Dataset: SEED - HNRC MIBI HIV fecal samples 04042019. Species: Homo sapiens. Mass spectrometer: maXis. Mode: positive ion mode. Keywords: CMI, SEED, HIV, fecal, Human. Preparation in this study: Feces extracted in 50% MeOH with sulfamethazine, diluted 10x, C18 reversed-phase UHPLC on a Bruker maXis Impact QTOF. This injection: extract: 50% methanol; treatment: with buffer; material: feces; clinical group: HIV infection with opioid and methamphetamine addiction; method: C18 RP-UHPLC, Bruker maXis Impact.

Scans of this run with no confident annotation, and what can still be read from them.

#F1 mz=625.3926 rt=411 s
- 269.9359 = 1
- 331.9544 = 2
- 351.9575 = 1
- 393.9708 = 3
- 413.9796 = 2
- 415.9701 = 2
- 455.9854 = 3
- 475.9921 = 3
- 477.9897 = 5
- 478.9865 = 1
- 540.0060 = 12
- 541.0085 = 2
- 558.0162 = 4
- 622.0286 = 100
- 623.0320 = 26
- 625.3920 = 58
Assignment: Best ion formula, uncertain: C32H58NaO10+. Another ion of the same compound would help confirm this. Much of the strong signal is not assigned to this ion.

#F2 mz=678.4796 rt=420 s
- 89.0598 = 39 <C4H9O2+>
- 104.0168 = 15
- 121.0647 = 25 <C8H9O+>
- 133.0849 = 88 <C6H13O3+>
- 147.0806 = 14 <C10H11O+>
- 149.0955 = 13 <C10H13O+>
- 165.0912 = 24 <C10H13O2+>
- 175.0979 = 10 <C11H13NO+•>
- 177.1109 = 43 <C8H17O4+>
- 209.1160 = 10 <C12H17O3+>
- 247.2050 = 66 <C17H27O+>
- 248.2098 = 12
- 291.2326 = 100
- 292.2337 = 22
- 335.2574 = 11 <C21H35O3+>
- 661.4515 = 28 <C35H65O11+>
- 662.4545 = 16
- 678.4778 = 36 <precursor>
Assignment: Best ion formula, uncertain: C35H68NO11+. Confidence 0.78.

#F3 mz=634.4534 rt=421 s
- 89.0601 = 57 <C4H9O2+>
- 121.0640 = 26 <C8H9O+>
- 133.0854 = 96 <C6H13O3+>
- 147.0802 = 22 <C10H11O+>
- 149.0949 = 14 <C10H13O+>
- 163.1114 = 15 <C11H15O+>
- 165.0898 = 25 <C10H13O2+>
- 177.1118 = 36 <C8H17O4+>
- 209.1178 = 16
- 247.2053 = 73 <C17H27O+>
- 248.2107 = 15
- 291.2324 = 100
- 292.2346 = 23
- 335.2574 = 20 <C21H35O3+>
- 491.2870 = 18
- 617.4258 = 38 <C33H61O10+>
- 618.4277 = 12
- 634.4487 = 32 <precursor>
Assignment: Tentatively Nonoxynol-9, CCCCCCCCCc1ccc(OCCOCCOCCOCCOCCOCCOCCOCCOCCO)cc1 (C33H60O10, [M+NH4]+). Class: Phenol ethers. Confidence 0.54.
Chance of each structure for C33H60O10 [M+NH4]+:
  Nonoxynol-9, CCCCCCCCCc1ccc(OCCOCCOCCOCCOCCOCCOCCOCCOCCO)cc1 54%
  CCC(C)CCC(CC)c1ccc(OCCOCCOCCOCCOCCOCCOCCOCCOCCO)cc1 7%
  CCC(C)CC(C)(CC)c1ccc(OCCOCCOCCOCCOCCOCCOCCOCCOCCO)cc1 6%
  CCCCCCC(C)(C)c1ccc(OCCOCCOCCOCCOCCOCCOCCOCCOCCO)cc1 5%
  not listed 28%

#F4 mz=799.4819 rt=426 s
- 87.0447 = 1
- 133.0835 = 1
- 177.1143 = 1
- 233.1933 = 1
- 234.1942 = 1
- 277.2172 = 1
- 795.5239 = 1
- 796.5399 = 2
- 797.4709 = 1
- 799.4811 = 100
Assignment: Composition C40H72NaO14+; not identified further. Another ion of the same compound would help confirm this.

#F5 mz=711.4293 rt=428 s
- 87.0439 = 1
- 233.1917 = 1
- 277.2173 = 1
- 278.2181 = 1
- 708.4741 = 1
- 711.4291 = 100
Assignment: Composition C36H64NaO12+; not identified further. Another ion of the same compound would help confirm this.

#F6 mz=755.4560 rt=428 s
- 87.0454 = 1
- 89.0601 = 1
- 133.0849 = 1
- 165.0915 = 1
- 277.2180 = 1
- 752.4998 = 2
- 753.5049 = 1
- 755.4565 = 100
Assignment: Composition C38H68NaO13+; not identified further. Another ion of the same compound would help confirm this.

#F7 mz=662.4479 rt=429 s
- 87.0442 = 100 <C4H7O2+>
- 88.0476 = 6
- 89.0601 = 6 <C4H9O2+>
- 121.0645 = 17 <C8H9O+>
- 131.0695 = 10 <C6H11O3+>
- 133.0847 = 13 <C6H13O3+>
- 147.0797 = 15 <C10H11O+>
- 165.0906 = 22 <C10H13O2+>
- 175.0952 = 6 <C8H15O4+>
- 209.1192 = 8
- 219.1205 = 18
- 233.1900 = 56 <C16H25O+>
- 234.1938 = 9
- 259.2061 = 8
- 277.2158 = 81 <C18H29O2+>
- 278.2205 = 13
- 321.2405 = 10 <C20H33O3+>
- 662.4463 = 79 <precursor>
Assignment: Tentatively CCCCCCCCc1ccc(OCCOCCOCCOCCOCCOCCOCCOCCOCCOC(C)=O)cc1 or a related isomer (C34H60O11, [M+NH4]+). Confidence 0.52.
Chance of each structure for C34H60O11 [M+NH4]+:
  CCCCCCCCc1ccc(OCCOCCOCCOCCOCCOCCOCCOCCOCCOC(C)=O)cc1 22%
  CC(=O)OCCOCCOCCOCCOCCOCCOCCOCCOCCOc1ccc(C(C)(C)CC(C)(C)C)cc1 (in silico) 6%
  not listed 72%

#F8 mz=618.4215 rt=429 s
- 87.0442 = 100 <C4H7O2+>
- 121.0641 = 14 <C8H9O+>
- 131.0699 = 7 <C6H11O3+>
- 147.0793 = 10 <C10H11O+>
- 165.0900 = 20 <C10H13O2+>
- 209.1176 = 7
- 219.1220 = 14 <C10H19O5+>
- 233.1900 = 58 <C16H25O+>
- 234.1931 = 8
- 277.2154 = 52 <C18H29O2+>
- 278.2180 = 11
- 321.2415 = 9 <C20H33O3+>
- 455.9865 = 7
- 475.9942 = 8
- 477.9904 = 12
- 540.0067 = 30
- 558.0166 = 12
- 618.4210 = 59 <precursor>
Assignment: Tentatively CCCCCCCCc1ccc(OCCOCCOCCOCCOCCOCCOCCOCCOC(C)=O)cc1 or a related isomer (C32H56O10, [M+NH4]+). Confidence 0.51.
Chance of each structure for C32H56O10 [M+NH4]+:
  CCCCCCCCc1ccc(OCCOCCOCCOCCOCCOCCOCCOCCOC(C)=O)cc1 28%
  CC(=O)OCCOCCOCCOCCOCCOCCOCCOCCOc1ccc(C(C)(C)CC(C)(C)C)cc1 (in silico) 11%
  not listed 61%

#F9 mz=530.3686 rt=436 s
- 87.0442 = 100 <C4H7O2+>
- 89.0596 = 18
- 121.0642 = 25 <C8H9O+>
- 131.0684 = 9
- 147.0804 = 26 <C10H11O+>
- 165.0917 = 35
- 166.0910 = 8
- 219.1203 = 9
- 233.1883 = 40 <C16H25O+>
- 234.1931 = 16
- 243.1195 = 11
- 277.2155 = 46 <C18H29O2+>
- 278.2198 = 12
- 321.2367 = 16
- 343.2206 = 17
- 528.3094 = 19
- 528.8047 = 11
- 530.3658 = 26 <precursor>
Assignment: C28H52NO8+; most likely C28H48O8 as [M+NH4]+. No structure assigned. This scan alone may not settle the call. Confidence 0.88.

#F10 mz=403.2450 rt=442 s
- 129.0162 = 8 <C3H6NaO4+>
- 138.9993 = 3 <C4H4NaO4+>
- 185.0796 = 4 <C9H13O4+>
- 291.1221 = 3
- 311.2863 = 3
- 403.2448 = 100 <precursor>
Assignment: Best ion formula, uncertain: C22H36NaO5+. This scan alone may not settle the call. Confidence 0.87.

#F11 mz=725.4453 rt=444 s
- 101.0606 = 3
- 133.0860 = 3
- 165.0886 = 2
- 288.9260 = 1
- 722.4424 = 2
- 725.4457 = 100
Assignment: Composition C37H66NaO12+; not identified further. Another ion of the same compound would help confirm this.

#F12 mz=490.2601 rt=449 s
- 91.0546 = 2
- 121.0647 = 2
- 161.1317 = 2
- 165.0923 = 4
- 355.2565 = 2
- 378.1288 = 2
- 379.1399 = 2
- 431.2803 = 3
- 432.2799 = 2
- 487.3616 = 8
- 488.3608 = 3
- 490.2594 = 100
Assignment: Best ion formula, uncertain: C25H41NNaO5S+. Another ion of the same compound would help confirm this.

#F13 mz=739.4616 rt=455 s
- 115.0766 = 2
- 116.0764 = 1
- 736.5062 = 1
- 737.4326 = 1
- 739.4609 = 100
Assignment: Composition C38H68NaO12+; not identified further. Another ion of the same compound would help confirm this.

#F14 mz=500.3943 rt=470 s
- 80.9487 = 11
- 89.0611 = 24
- 121.0647 = 50 <C8H9O+>
- 122.0684 = 14
- 133.0863 = 16
- 165.0900 = 58 <C10H13O2+>
- 177.1100 = 14
- 209.1165 = 25 <C12H17O3+>
- 233.1901 = 13
- 277.2201 = 12
- 315.1790 = 100 <C16H27O6+>
- 371.2394 = 12
- 427.3080 = 17
- 441.2220 = 15
- 497.2772 = 25
- 498.2876 = 12
- 498.4547 = 41
Assignment: C28H54NO6+; most likely C28H50O6 as [M+NH4]+. No structure assigned. Confidence 0.80.
Chance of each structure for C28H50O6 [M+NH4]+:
  CC(C)(C)CC(C)(C)c1ccc(OCCOCCOCCOCCOCCOC(C)(C)C)cc1 (in silico) 20%
  not listed 80%

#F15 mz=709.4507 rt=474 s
- 133.0854 = 6
- 277.2180 = 4
- 325.2143 = 3 <C22H29O2+>
- 379.2841 = 3 <C23H39O4+>
- 707.3899 = 3
- 709.4484 = 100 <precursor>
Assignment: Best ion formula, uncertain: C37H66NaO11+. Another ion of the same compound would help confirm this. Confidence 0.72.

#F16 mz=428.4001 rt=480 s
- 80.9492 = 5
- 163.1454 = 5
- 165.0923 = 5
- 175.1470 = 5 <C13H19+>
- 386.3776 = 60 <C27H48N+>
- 387.3768 = 19
- 428.4002 = 100 <precursor>
Assignment: Best ion formula, uncertain: C28H50N3+. Confidence 0.58.

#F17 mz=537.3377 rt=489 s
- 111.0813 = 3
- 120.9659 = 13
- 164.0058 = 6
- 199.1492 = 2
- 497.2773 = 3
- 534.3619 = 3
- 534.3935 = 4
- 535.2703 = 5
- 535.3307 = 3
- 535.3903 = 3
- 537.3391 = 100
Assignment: Likely siloxane background ion. This scan alone may not settle the call. Confidence 0.92.

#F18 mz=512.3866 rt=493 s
- 85.1006 = 10 <C6H13+>
- 95.0862 = 6
- 103.0775 = 6
- 109.1026 = 9
- 121.1020 = 8
- 123.1176 = 6
- 135.1158 = 8 <C10H15+>
- 142.0263 = 100 <C2H9NO4P+>
- 149.1295 = 7
- 175.1483 = 6 <C13H19+>
- 239.2378 = 16
- 257.2473 = 38
- 258.2429 = 7
- 275.2592 = 18 <C19H33N+•>
- 369.3468 = 9
- 453.3308 = 9
Assignment: C29H55NO4P+; most likely C29H54NO4P as [M+H]+. No structure assigned. Class: Steroids and steroid derivatives. Confidence 0.82.
Chance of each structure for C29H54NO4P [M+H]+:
  CC(C)CCCC(C)C1CCC2C3CCC4CC(OP(=O)(O)OCCN)CCC4(C)C3CCC12C (in silico) 18%
  CC(C)CCCC(C)C1CCC2C3CCC4CC(NCCOP(=O)(O)O)CCC4(C)C3CCC12C (in silico) 3%
  not listed 79%

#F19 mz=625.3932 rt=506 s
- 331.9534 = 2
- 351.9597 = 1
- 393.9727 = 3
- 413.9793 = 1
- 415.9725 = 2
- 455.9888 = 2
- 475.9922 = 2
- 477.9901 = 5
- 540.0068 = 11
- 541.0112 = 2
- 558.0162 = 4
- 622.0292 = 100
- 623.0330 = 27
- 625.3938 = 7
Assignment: Best ion formula, uncertain: C34H57O10+. This spectrum alone may not be enough to confirm it. Much of the strong signal is not assigned to this ion.

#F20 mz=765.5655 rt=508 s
- 163.1491 = 5
- 201.1633 = 5 <C15H21+>
- 227.1454 = 6
- 261.1849 = 6 <C17H25O2+>
- 309.2574 = 19 <C23H33+>
- 310.2592 = 6
- 337.2527 = 15 <C24H33O+>
- 338.2567 = 7
- 339.2675 = 7 <C24H35O+>
- 355.2636 = 93
- 356.2706 = 22 <C24H36O2+•>
- 357.2788 = 100 <C24H37O2+>
- 358.2832 = 26
- 359.2846 = 6
- 373.2714 = 20 <C24H37O3+>
- 374.2799 = 5
- 729.5494 = 36
- 730.5523 = 20 <C48H74O5+•>
Assignment: Best ion formula, uncertain: C48H77O7+. Confidence 0.51.
Chance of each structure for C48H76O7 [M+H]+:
  CC(CCC(=O)OC1CCC2(C)C(CCC3C2CC(O)C2(C)C(C(C)CCC(=O)O)CCC32)C1)C1CCC2C3CCC4CC(O)CCC4(C)C3CC(=O)C12C 28%
  not listed 72%

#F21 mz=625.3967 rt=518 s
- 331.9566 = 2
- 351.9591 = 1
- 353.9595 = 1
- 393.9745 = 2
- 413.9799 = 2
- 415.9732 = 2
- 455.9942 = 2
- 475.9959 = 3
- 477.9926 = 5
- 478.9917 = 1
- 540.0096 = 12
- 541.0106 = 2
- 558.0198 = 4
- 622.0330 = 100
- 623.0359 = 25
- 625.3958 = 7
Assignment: Best ion formula, uncertain: C34H57O10+. This spectrum alone may not be enough to confirm it. Much of the strong signal is not assigned to this ion.

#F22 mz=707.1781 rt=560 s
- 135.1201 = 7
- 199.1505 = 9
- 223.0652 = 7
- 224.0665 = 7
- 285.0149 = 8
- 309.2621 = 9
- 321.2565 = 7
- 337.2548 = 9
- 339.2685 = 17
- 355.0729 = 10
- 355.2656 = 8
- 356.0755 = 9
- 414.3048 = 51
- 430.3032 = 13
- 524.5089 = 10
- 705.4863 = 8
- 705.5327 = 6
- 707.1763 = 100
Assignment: Best ion formula, uncertain: C30H36NaO18+. This scan alone may not settle the call.

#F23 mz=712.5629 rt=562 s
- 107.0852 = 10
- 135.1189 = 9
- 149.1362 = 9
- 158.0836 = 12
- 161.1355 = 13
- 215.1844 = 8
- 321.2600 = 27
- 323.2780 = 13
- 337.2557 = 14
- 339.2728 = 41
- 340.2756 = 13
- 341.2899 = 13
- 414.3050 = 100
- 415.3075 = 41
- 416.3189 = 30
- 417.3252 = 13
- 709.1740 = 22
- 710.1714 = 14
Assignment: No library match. Formula: undetermined. Fragments with one fitting formula: 107.0852 C8H11+.

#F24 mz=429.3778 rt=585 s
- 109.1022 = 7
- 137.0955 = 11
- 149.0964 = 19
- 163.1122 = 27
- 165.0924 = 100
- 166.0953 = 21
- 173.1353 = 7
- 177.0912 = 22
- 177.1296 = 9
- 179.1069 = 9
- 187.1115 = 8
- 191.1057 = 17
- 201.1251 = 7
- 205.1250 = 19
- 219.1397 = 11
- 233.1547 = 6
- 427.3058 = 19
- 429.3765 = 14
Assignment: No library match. Formula: undetermined. Fragments with one fitting formula: 137.0955 C9H13O+.

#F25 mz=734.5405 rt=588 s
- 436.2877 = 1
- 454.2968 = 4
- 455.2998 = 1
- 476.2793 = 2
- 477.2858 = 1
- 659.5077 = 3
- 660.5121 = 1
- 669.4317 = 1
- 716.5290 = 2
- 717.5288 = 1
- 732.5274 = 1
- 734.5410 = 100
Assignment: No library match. Formula: undetermined. Losses from the precursor: H2O to 716.5290, C2H5NO2 to 659.5077.
